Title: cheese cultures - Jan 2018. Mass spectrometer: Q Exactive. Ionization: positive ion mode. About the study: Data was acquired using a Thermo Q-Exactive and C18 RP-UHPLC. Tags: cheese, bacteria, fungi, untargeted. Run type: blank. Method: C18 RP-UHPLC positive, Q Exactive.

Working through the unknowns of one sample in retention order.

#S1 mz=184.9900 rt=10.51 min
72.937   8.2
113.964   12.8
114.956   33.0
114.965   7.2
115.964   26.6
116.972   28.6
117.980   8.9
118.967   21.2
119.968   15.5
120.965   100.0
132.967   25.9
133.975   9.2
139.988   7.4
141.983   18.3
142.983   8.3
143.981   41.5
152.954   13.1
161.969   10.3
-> Reads as inorganic or metal-containing ion.

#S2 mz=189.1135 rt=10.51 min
57.043   1.7
76.072   2.1
107.060   4.1 <C6H7N2+ loss of C4H6N2>
108.056   3.7 <C5H6N3+ loss of C5H7N>
118.950   2.9
119.086   2.4
121.076   3.0 <C7H9N2+ loss of C3H4N2>
142.098   2.0
147.091   3.3 <C9H11N2+ loss of CH2N2>
148.087   25.8 <C8H10N3+ loss of C2H3N>
149.024   33.0
149.072   4.4
149.083   10.0 <C7H9N4+ loss of C3H4>
156.970   4.5
162.103   3.6 <C9H12N3+ loss of HCN>
172.087   17.1 <C10H10N3+ loss of NH3>
173.082   10.2 <C9H9N4+ loss of CH4>
189.114   100.0 <precursor>
-> The ion is C10H13N4+.

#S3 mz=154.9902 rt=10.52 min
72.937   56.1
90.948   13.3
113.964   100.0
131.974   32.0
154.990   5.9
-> Reads as inorganic or metal-containing ion.

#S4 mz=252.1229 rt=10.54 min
64.064   3.5
69.070   4.9 <C5H9+>
81.070   5.4 <C6H9+>
85.065   5.3 <C5H9O+>
93.878   3.7
95.085   4.9 <C7H11+>
109.101   5.1 <C8H13+>
120.845   3.9
123.116   4.4 <C9H15+>
192.211   4.1
196.060   94.9 <C9H10NO4+ loss of C4H8>
210.076   6.6 <C10H12NO4+ loss of C3H6>
224.092   100.0 <C11H14NO4+ loss of C2H4>
252.123   96.1 <precursor>
-> Tentatively CCOC(=O)c1cc(C(=O)OCC)c(C)nc1C or a related isomer (C13H17NO4, [M+H]+). Likely class: Pyridines and derivatives.
Possible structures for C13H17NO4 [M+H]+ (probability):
42% CCOC(=O)c1cc(C(=O)OCC)c(C)nc1C
8% diethyl 2-ethylpyridine-3,5-dicarboxylate, CCOC(=O)c1cnc(CC)c(C(=O)OCC)c1
50% something else

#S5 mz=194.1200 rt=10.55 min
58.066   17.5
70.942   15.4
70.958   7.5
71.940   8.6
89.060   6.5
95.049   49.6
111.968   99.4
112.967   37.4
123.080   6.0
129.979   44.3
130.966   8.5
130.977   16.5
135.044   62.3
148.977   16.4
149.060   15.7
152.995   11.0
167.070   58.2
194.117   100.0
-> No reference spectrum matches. No confident formula. Low-mass fragments fit 89.060 C4H9O2+, 58.066 C3H8N+.

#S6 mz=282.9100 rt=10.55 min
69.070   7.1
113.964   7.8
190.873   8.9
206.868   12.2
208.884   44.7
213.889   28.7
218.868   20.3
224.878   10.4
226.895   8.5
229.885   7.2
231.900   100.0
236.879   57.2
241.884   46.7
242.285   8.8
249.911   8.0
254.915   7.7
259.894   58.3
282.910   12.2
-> Reads as inorganic or metal-containing ion.

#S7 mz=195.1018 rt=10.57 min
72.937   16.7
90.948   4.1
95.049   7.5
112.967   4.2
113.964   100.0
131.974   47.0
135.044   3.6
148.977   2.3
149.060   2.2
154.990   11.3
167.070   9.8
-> Tentative composition C11H15O3+. Much of the strong signal is not assigned to this ion.

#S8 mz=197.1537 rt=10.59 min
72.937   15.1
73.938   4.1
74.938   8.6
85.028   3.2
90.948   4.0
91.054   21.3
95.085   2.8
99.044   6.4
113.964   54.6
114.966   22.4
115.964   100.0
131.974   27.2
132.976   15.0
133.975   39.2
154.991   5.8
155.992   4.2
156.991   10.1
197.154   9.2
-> Tentative composition C12H21O2+. Much of the strong signal is not assigned to this ion.

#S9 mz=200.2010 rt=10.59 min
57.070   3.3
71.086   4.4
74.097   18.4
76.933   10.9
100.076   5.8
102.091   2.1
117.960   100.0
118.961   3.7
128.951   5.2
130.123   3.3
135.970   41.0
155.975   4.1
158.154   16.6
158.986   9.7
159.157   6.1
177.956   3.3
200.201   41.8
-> Likely formula C12H25NO ([M+H]+, ion C12H26NO+). Much of the strong signal is not assigned to this ion.

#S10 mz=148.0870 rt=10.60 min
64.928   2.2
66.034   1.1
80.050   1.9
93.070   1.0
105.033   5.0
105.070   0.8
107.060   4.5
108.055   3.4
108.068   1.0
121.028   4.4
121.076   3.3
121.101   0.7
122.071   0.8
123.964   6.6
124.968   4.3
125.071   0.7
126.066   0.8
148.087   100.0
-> The ion is C8H10N3+.

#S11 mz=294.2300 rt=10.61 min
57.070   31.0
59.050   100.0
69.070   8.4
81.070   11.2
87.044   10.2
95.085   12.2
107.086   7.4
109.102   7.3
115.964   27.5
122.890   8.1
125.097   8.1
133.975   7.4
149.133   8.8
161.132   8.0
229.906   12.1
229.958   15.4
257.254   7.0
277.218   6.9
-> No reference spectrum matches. No confident formula. Low-mass fragments fit 87.044 C4H7O2+, 81.070 C6H9+, 69.070 C5H9+, 59.050 C3H7O+, 57.070 C4H9+.

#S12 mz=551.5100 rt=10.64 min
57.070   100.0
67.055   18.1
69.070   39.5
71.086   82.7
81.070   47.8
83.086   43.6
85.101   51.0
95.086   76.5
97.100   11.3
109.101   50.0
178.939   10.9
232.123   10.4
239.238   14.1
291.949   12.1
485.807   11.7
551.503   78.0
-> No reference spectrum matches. No confident formula. Low-mass fragments fit 109.101 C8H13+, 95.086 C7H11+, 85.101 C6H13+, 83.086 C6H11+, 81.070 C6H9+, 71.086 C5H11+, 69.070 C5H9+, 67.055 C5H7+, 57.070 C4H9+.

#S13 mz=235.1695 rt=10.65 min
57.070   20.0 <C4H9+>
81.070   1.6 <C6H9+>
95.085   1.6 <C7H11+>
99.044   1.4 <C5H7O2+>
109.101   1.2 <C8H13+>
121.101   1.4 <C9H13+>
123.044   1.6 <C7H7O2+>
137.132   1.1 <C10H17+ loss of C5H6O2>
148.977   1.1
151.112   0.8
175.086   1.0
179.071   1.0
179.107   26.0 <C11H15O2+ loss of C4H8>
180.109   0.8
189.880   0.9
195.174   2.7
217.195   1.1
235.169   100.0 <precursor>
-> Tentatively 3,5-Ditert-butyl-4-hydroxybenzaldehyde, CC(C)(C)c1cc(C=O)cc(C(C)(C)C)c1O or a related isomer (C15H22O2, [M+H]+).
Possible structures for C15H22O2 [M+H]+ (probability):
44% 3,5-Ditert-butyl-4-hydroxybenzaldehyde, CC(C)(C)c1cc(C=O)cc(C(C)(C)C)c1O
6% 3,5-Di-tert-butylsalicylaldehyde, CC(C)(C)c1cc(C=O)c(O)c(C(C)(C)C)c1
50% something else

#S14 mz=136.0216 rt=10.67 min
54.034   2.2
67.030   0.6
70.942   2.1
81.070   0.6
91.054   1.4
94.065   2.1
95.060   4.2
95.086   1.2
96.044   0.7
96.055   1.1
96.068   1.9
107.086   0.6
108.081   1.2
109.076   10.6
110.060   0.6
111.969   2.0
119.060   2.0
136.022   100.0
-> Tentative composition C7H6NS+. This spectrum alone may not be enough to confirm it.

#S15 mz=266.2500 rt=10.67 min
57.070   11.2 <C4H9+>
69.070   3.4 <C5H9+>
81.070   5.3 <C6H9+>
83.086   3.3 <C6H11+>
89.060   3.0
91.054   3.9 <C7H7+>
95.085   6.1 <C7H11+>
97.101   2.6 <C7H13+>
98.984   16.7
107.086   10.1 <C8H11+>
109.101   4.2 <C8H13+>
121.101   3.6 <C9H13+>
123.117   3.8 <C9H15+>
140.107   3.2 <C8H14NO+>
149.132   3.3 <C11H17+>
210.184   2.9 <C13H24NO+ loss of C4H8>
225.185   4.9
266.247   100.0 <precursor>
-> Tentative composition C17H32NO+.

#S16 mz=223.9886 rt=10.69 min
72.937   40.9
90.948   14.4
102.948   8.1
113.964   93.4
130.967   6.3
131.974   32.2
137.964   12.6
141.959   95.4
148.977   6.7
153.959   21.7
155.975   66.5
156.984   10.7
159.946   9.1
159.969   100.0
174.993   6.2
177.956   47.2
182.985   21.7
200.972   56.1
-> Reads as inorganic or metal-containing ion.

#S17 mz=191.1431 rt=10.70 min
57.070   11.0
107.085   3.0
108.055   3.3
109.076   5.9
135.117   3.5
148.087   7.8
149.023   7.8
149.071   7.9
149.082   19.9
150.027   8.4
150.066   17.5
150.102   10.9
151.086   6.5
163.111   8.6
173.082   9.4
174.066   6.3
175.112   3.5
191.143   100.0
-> Tentative composition C13H19O+. This spectrum alone may not be enough to confirm it.

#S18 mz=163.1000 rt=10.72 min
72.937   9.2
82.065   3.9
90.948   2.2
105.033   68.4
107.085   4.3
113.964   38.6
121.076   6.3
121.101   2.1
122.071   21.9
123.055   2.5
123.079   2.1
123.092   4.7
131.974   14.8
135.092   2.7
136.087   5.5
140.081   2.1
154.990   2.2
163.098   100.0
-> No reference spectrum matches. No confident formula. Low-mass fragments fit 121.076 C7H9N2+, 107.085 C8H11+.

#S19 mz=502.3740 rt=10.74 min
57.070   15.7 <C4H9+>
71.086   38.4 <C5H11+>
85.101   25.4 <C6H13+>
87.044   8.9 <C4H7O2+>
89.060   100.0
93.070   4.2 <C7H9+>
121.065   49.3 <C8H9O+>
133.086   55.1
135.081   5.2 <C9H11O+>
147.080   15.8 <C10H11O+>
149.096   6.5 <C10H13O+>
158.847   4.3
165.091   23.2 <C10H13O2+>
177.113   14.8
209.118   8.2 <C12H17O3+>
247.206   16.6 <C17H27O+>
291.231   21.6
359.208   24.0 <C18H31O7+>
-> Tentatively CCCCCCCCCc1ccc(OCCOCCOCCOCCOCCOCCO)cc1 or a related isomer (C27H48O7, [M+NH4]+). Likely class: Benzene and substituted derivatives.
Possible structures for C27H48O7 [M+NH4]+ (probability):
21% CCCCCCC(C)(C)c1ccc(OCCOCCOCCOCCOCCOCCO)cc1
14% CCCCCCCCCc1ccc(OCCOCCOCCOCCOCCOCCO)cc1
65% something else

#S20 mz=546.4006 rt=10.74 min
52.070   5.3
57.070   8.8 <C4H9+>
71.086   50.3 <C5H11+>
85.101   37.6 <C6H13+>
87.044   10.3 <C4H7O2+>
89.060   100.0
121.064   32.1 <C8H9O+>
133.086   74.1
147.080   8.8 <C10H11O+>
151.085   6.9
165.091   29.3 <C10H13O2+>
177.112   15.1
226.862   6.6
247.206   12.7 <C17H27O+>
291.231   32.1 <C19H31O2+>
339.761   7.3
403.231   12.0 <C20H35O8+>
-> Tentatively CCCCCCCCCc1ccc(OCCOCCOCCOCCOCCOCCOCCO)cc1 or a related isomer (C29H52O8, [M+NH4]+).
Possible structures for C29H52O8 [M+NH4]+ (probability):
31% CCCCCCCCCc1ccc(OCCOCCOCCOCCOCCOCCOCCO)cc1
6% CCCCCCC(C)(C)c1ccc(OCCOCCOCCOCCOCCOCCOCCO)cc1
5% CCC(C)CCC(CC)c1ccc(OCCOCCOCCOCCOCCOCCOCCO)cc1
3% CC(C)CCCCCCc1ccc(OCCOCCOCCOCCOCCOCCOCCO)cc1
55% something else

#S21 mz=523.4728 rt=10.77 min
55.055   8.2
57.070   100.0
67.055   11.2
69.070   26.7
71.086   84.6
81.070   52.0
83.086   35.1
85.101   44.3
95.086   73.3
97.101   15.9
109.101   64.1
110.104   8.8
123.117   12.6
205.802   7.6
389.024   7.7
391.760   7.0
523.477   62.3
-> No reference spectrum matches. Ranked ion formulas (unconfirmed): C33H63O4+ (score 0.88, explains 87%); C34H59N4+ (score 0.11, explains 87%). Top candidate: [M+H]+ of C33H62O4. Assuming C33H63O4+: fragments: 123.117 C9H15+, 109.101 C8H13+, 97.101 C7H13+, 95.086 C7H11+, 85.101 C6H13+, 83.086 C6H11+, 81.070 C6H9+, 71.086 C5H11+, 69.070 C5H9+, 67.055 C5H7+, 57.070 C4H9+, 55.055 C4H7+.

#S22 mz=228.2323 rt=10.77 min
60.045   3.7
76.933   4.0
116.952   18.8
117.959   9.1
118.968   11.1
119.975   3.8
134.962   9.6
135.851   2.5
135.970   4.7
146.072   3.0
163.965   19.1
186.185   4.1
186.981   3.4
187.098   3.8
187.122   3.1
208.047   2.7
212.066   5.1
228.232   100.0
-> Reads as inorganic or metal-containing ion.

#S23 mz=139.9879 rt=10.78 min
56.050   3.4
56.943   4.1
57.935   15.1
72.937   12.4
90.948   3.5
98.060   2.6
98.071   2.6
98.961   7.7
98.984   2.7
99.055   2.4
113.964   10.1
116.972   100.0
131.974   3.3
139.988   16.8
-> Reads as inorganic or metal-containing ion.

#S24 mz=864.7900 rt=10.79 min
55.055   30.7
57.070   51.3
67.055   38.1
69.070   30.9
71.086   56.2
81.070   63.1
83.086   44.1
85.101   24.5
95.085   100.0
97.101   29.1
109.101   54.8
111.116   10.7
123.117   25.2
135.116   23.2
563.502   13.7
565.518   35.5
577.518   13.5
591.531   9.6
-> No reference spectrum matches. No confident formula. Low-mass fragments fit 135.116 C10H15+, 123.117 C9H15+, 111.116 C8H15+, 109.101 C8H13+, 97.101 C7H13+, 95.085 C7H11+, 85.101 C6H13+, 83.086 C6H11+, 81.070 C6H9+, 71.086 C5H11+, 69.070 C5H9+, 67.055 C5H7+, 57.070 C4H9+, 55.055 C4H7+.

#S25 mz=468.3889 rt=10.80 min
57.070   46.7 <C4H9+>
71.086   39.7 <C5H11+>
85.101   24.7 <C6H13+>
89.060   100.0
95.085   7.3 <C7H11+>
109.101   6.1 <C8H13+>
133.086   50.8
177.112   19.9
180.955   5.4
282.277   5.9
283.174   11.4 <C12H27O7+>
451.365   5.5
-> Tentatively Hexaethylene glycol monododecyl ether, CCCCCCCCCCCCOCCOCCOCCOCCOCCOCCO or a related isomer (C24H50O7, [M+NH4]+). Likely class: Organooxygen compounds.
Possible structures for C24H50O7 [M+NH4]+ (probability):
34% Hexaethylene glycol monododecyl ether, CCCCCCCCCCCCOCCOCCOCCOCCOCCOCCO
66% something else
